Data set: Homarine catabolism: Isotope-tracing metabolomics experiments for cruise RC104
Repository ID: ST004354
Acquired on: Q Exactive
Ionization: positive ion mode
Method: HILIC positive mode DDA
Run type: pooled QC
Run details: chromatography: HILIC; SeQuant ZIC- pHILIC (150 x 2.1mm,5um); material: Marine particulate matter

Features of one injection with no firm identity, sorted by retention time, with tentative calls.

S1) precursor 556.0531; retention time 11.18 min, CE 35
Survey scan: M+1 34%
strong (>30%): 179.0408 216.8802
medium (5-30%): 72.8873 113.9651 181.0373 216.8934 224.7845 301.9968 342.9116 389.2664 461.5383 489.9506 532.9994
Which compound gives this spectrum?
Likely inorganic or metal-containing ion.

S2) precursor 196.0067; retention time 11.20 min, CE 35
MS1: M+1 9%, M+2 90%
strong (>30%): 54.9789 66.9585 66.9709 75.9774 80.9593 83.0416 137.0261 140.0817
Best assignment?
Likely inorganic or metal-containing ion.

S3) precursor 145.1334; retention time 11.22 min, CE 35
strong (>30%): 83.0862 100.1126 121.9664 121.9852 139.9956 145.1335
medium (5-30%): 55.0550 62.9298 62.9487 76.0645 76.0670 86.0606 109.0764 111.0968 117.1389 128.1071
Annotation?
C7H17N2O+; most likely C7H16N2O as [M+H]+. No structure assigned. Some main peaks are unassigned, so the spectrum may be mixed. The spectrum may be mixed.

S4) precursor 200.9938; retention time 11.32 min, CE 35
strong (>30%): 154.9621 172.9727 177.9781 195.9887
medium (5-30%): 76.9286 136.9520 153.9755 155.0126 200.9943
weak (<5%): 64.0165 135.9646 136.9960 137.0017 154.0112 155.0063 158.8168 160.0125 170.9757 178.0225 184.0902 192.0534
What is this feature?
Likely inorganic or metal-containing ion. The spectrum may be mixed.

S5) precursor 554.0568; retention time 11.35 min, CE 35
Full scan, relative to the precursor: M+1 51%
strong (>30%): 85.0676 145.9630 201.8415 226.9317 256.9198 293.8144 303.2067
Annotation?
Likely inorganic or metal-containing ion.

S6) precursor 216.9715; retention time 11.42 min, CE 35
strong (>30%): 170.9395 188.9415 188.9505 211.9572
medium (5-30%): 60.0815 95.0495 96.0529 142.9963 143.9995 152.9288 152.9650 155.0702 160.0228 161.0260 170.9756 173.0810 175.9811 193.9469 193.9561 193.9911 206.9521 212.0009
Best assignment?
Mass differences fit C2H4 to 188.9415. The spectrum may be mixed.

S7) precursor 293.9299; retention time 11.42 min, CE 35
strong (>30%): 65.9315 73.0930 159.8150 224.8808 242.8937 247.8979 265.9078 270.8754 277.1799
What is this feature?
Likely inorganic or metal-containing ion.

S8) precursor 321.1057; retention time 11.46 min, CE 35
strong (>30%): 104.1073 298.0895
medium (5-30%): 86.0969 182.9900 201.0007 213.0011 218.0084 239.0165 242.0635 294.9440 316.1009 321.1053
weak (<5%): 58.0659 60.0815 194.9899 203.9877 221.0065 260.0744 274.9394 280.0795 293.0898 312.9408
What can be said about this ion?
Low-mass fragments fit 104.1073 C5H14NO+, 86.0969 C5H12N+.

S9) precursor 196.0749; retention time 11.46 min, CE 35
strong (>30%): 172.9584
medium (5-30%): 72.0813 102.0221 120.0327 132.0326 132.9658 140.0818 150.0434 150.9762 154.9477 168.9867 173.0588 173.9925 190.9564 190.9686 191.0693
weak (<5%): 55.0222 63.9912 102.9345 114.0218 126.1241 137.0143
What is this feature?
Low-mass fragments fit 72.0813 C4H10N+. The spectrum may be mixed.

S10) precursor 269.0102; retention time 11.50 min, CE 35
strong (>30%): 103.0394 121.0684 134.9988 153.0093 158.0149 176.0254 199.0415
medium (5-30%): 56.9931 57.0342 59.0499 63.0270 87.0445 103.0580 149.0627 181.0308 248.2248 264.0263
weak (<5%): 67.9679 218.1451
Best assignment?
Likely metal adduct ion.

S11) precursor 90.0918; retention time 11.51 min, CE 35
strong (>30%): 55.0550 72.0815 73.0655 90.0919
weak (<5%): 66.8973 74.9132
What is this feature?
Mass differences fit NH3 to 73.0655, H2O to 72.0815, H2O + NH3 to 55.0550. Low-mass fragments fit 73.0655 C4H9O+. The spectrum may be mixed.

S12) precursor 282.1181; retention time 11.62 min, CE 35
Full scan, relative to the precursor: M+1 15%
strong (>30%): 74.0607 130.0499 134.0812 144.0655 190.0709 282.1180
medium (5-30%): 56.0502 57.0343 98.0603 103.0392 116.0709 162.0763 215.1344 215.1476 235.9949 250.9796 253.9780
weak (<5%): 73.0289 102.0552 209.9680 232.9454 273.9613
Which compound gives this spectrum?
Tentative composition C10H20NO8+.
Peaks: 56.0502 C3H6N+; 57.0343 C3H5O+; 73.0289 C3H5O2+; 74.0607 C3H8NO+; 98.0603 C5H8NO+; 102.0552 C4H8NO2+; 103.0392 C4H7O3+; 116.0709 C5H10NO2+; 130.0499 C5H8NO3+; 134.0812 C5H12NO3+; 144.0655 C6H10NO3+; 162.0763 C6H12NO4+; 190.0709 C7H12NO5+ (loss of C3H8O3); 282.1180 C10H20NO8+ (precursor)

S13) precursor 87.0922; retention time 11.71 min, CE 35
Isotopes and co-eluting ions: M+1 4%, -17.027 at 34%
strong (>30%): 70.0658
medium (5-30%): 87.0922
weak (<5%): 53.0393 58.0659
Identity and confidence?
C4H11N2+; most likely C4H10N2 as [M+H]+. No structure assigned.
Peaks: 70.0658 C4H8N+ (loss of NH3); 87.0922 C4H11N2+ (precursor)

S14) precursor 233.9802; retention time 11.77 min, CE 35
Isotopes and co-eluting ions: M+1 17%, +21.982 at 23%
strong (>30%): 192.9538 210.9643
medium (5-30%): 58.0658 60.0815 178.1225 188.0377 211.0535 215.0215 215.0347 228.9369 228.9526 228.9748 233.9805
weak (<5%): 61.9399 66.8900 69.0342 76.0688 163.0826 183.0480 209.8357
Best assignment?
Likely inorganic or metal-containing ion.

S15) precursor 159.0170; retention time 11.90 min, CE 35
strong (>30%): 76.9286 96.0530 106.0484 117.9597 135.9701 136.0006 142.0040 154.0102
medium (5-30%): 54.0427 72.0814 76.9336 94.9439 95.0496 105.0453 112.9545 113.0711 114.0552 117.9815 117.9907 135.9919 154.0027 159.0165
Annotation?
Unknown. The spectrum may be mixed.
